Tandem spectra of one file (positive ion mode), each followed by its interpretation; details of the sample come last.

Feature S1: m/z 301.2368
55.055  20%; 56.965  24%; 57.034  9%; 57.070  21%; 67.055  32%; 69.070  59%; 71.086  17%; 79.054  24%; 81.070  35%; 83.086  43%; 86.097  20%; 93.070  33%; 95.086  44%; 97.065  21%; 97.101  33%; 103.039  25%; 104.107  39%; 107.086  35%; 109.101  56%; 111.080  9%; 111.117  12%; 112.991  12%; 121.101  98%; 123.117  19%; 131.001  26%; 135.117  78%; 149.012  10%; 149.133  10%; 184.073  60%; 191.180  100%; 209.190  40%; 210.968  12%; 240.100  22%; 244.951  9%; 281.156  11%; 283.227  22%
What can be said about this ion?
Mass differences fit H2O to 283.227. Small ions: 123.117 C9H15+, 111.117 C8H15+, 109.101 C8H13+, 103.039 C4H7O3+, 97.101 C7H13+, 97.065 C6H9O+, 95.086 C7H11+, 93.070 C7H9+, 86.097 C5H12N+, 83.086 C6H11+, 81.070 C6H9+, 79.054 C6H7+, 71.086 C5H11+, 69.070 C5H9+, 67.055 C5H7+, 57.070 C4H9+, 57.034 C3H5O+, 55.055 C4H7+. RT = 6.4 min

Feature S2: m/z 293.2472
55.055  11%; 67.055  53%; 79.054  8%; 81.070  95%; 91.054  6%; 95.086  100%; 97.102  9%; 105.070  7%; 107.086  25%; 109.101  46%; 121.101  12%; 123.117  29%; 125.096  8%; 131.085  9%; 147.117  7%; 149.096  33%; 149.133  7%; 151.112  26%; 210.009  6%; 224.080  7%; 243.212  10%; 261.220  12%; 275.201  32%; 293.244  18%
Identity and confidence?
A weak lead: FA 18:3 methyl ester, C19H32O2, [M+H]+. Estimated probability 0.51. RT = 6.2 min.
Peaks:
  261.220 = C18H29O+
  243.212 = C18H27+
  151.112 = C10H15O+
  149.133 = C11H17+
  149.096 = C10H13O+
  147.117 = C11H15+
  131.085 = C10H11+
  125.096 = C8H13O+
  123.117 = C9H15+
  121.101 = C9H13+
  109.101 = C8H13+
  107.086 = C8H11+
  105.070 = C8H9+
  97.102 = C7H13+
  95.086 = C7H11+
  91.054 = C7H7+
  81.070 = C6H9+
  79.054 = C6H7+
  67.055 = C5H7+
  55.055 = C4H7+

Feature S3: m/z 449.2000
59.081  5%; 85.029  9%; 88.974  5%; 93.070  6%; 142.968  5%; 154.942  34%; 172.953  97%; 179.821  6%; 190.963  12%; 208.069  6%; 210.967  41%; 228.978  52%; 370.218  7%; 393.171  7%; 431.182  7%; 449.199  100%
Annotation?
Small ions: 93.070 C7H9+, 85.029 C4H5O2+. RT = 6.2 min

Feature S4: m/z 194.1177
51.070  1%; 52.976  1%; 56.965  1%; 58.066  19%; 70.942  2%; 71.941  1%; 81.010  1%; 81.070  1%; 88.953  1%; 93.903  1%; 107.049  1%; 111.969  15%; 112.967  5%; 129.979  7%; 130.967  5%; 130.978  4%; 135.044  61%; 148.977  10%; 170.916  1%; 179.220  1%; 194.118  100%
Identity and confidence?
Likely formula C11H16NO2 ([M]+, ion C11H16NO2+). Estimated probability 0.74. RT = 6.3 min.
Ranked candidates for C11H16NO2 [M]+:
  (4-carboxyphenyl)methyl-trimethylazanium, C[N+](C)(C)Cc1ccc(C(=O)O)cc1: 0.51
  other: 0.49
Peaks:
  194.118 = precursor
  135.044 = C8H7O2+
  58.066 = C3H8N+

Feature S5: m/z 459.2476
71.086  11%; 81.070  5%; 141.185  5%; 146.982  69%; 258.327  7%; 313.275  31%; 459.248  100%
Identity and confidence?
Tentative composition C21H41NaO7P+. Likely class: Glycerophospholipids. Estimated probability 0.59. RT = 6.2 min.
Ranked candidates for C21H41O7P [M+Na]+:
  CCCCCCCCCCCCCCCC(=O)OCC(O)COP1(=O)OCCO1 (in silico): 0.12
  other: 0.88
Peaks:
  459.248 = precursor
  313.275 = C19H37O3+
  146.982 = C2H5NaO4P+
  81.070 = C6H9+
  71.086 = C5H11+

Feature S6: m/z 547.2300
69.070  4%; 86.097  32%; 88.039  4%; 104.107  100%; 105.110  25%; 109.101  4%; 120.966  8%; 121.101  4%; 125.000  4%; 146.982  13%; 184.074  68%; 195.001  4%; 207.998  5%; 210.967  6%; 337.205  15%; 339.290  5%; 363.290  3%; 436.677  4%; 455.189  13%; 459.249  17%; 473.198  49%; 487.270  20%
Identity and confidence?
Small ions: 104.107 C5H14NO+, 86.097 C5H12N+. Commonly read as 104.107 (choline), though other structures fit. RT = 6.4 min

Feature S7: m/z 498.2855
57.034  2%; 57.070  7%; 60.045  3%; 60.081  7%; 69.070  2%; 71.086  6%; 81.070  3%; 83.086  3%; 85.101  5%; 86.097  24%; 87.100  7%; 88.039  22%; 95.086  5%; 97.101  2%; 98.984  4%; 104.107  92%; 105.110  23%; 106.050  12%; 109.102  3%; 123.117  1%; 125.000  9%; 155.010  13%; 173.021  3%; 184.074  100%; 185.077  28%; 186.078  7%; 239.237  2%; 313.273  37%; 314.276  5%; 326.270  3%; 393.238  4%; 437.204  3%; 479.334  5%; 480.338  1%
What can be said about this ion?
Likely the lipid LPS 16:0 (C22H44NO9P, [M+H]+). Estimated probability 0.70. RT = 6.2 min.
Peaks:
  313.273 = C19H37O3+
  184.074 = C5H15NO4P+
  155.010 = C3H8O5P+
  125.000 = C2H6O4P+
  106.050 = C3H8NO3+
  104.107 = C5H14NO+
  98.984 = H4O4P+
  95.086 = C7H11+
  88.039 = C3H6NO2+
  86.097 = C5H12N+
  85.101 = C6H13+
  71.086 = C5H11+
  60.081 = C3H10N+
  57.070 = C4H9+

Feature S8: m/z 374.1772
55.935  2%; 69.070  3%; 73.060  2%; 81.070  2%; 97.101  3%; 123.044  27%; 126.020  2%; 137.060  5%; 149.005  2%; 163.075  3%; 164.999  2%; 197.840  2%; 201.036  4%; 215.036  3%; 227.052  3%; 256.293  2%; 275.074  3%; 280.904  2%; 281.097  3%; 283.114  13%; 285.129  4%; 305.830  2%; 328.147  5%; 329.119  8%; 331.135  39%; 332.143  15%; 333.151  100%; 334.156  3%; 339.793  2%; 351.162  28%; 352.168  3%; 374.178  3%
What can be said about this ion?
Reads as metal adduct ion. Estimated probability 0.58. RT = 6.3 min

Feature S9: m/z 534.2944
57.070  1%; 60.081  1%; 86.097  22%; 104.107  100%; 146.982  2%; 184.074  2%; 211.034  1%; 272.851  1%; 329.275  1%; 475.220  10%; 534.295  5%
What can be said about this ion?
Likely the lipid LPC 16:0 (C24H50NO7P, [M+K]+). Estimated probability 0.82. RT = 6.2 min.
Peaks:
  534.295 = precursor
  104.107 = C5H14NO+
  86.097 = C5H12N+

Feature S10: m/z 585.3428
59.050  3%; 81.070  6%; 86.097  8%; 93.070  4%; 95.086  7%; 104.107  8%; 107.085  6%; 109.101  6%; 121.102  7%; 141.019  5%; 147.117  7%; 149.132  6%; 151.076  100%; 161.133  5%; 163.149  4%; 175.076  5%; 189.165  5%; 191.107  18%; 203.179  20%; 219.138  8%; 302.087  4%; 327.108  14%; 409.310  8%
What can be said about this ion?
Candidate ion formulas, none certain: C34H49O8+ (score 0.80, explains 91%). If C34H49O8+: peaks explained: 409.310 C28H41O2+, 327.108 C15H19O8+, 219.138 C14H19O2+, 203.179 C15H23+, 191.107 C12H15O2+, 189.165 C14H21+, 175.076 C11H11O2+, 163.149 C12H19+, 161.133 C12H17+, 151.076 C9H11O2+, 149.132 C11H17+, 147.117 C11H15+, 141.019 C6H5O4+, 121.102 C9H13+, 109.101 C8H13+, 107.085 C8H11+, 95.086 C7H11+, 81.070 C6H9+. RT = 6.3 min

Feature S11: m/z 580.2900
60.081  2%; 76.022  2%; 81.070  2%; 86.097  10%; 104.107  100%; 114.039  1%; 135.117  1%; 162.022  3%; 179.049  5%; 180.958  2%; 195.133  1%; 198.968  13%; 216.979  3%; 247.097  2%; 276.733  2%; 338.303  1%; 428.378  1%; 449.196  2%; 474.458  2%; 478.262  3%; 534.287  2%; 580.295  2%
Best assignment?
Small ions: 104.107 C5H14NO+, 86.097 C5H12N+. Commonly read as 104.107 (choline), though other structures fit. Candidate ion formulas, none certain: C25H46N3O10S+ (score 0.09, explains 82%). RT = 6.2 min

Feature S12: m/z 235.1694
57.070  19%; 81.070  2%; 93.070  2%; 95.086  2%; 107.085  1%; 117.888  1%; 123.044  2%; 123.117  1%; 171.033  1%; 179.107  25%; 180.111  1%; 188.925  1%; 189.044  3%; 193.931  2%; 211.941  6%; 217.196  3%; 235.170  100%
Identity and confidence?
[M+H]+ of C15H22O2, probably 3,5-Ditert-butyl-4-hydroxybenzaldehyde, CC(C)(C)c1cc(C=O)cc(C(C)(C)C)c1O. Estimated probability 0.84. RT = 6.3 min.
Ranked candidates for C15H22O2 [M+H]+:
  3,5-Ditert-butyl-4-hydroxybenzaldehyde, CC(C)(C)c1cc(C=O)cc(C(C)(C)C)c1O: 0.84
  3,5-Di-tert-butylsalicylaldehyde, CC(C)(C)c1cc(C=O)c(O)c(C(C)(C)C)c1: 0.06
  other: 0.10
Peaks:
  235.170 = precursor
  179.107 = C11H15O2+ from *c1cc(C=O)cc(C(C)(C)C)c1O
  123.117 = C9H15+
  123.044 = C7H7O2+
  107.085 = C8H11+
  95.086 = C7H11+
  93.070 = C7H9+
  81.070 = C6H9+
  57.070 = C4H9+ from *C(C)(C)C

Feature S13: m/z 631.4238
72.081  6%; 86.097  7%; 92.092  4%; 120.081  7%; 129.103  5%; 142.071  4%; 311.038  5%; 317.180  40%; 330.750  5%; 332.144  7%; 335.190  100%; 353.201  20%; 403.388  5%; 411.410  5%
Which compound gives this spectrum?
Small ions: 120.081 C8H10N+, 86.097 C5H12N+, 72.081 C4H10N+. RT = 6.3 min

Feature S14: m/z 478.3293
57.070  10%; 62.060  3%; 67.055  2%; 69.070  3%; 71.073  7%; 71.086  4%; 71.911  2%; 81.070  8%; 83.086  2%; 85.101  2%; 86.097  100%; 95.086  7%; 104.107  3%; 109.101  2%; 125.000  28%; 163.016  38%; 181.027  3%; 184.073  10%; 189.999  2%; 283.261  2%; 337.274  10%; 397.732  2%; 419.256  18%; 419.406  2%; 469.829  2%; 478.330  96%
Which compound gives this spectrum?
Likely the lipid LPC 16:0 (C24H50NO7P, [M+H-H2O]+). Estimated probability 0.73. RT = 6.2 min.
Peaks:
  478.330 = precursor
  419.256 = C21H40O6P+
  337.274 = C21H37O3+
  184.073 = C5H15NO4P+
  163.016 = C5H8O4P+
  125.000 = C2H6O4P+
  95.086 = C7H11+
  86.097 = C5H12N+
  81.070 = C6H9+
  71.086 = C5H11+
  57.070 = C4H9+

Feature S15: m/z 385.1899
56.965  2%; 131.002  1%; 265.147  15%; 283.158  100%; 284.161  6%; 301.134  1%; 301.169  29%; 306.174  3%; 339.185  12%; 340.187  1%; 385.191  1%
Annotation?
Tentative composition C18H35KO4P+. This ion alone may not settle the call. Estimated probability 0.53. RT = 6.3 min

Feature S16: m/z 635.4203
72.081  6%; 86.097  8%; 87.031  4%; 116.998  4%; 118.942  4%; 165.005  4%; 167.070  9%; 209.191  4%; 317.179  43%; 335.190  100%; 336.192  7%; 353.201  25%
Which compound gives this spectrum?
Small ions: 86.097 C5H12N+, 72.081 C4H10N+. RT = 6.3 min

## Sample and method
Organism: Mus musculus
MS platform: Q Exactive
Preparation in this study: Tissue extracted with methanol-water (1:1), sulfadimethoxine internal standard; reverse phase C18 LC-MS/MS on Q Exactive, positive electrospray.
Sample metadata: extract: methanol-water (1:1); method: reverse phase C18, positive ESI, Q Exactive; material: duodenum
Title: ABX 3D Mouse Plates 1-16
Accession: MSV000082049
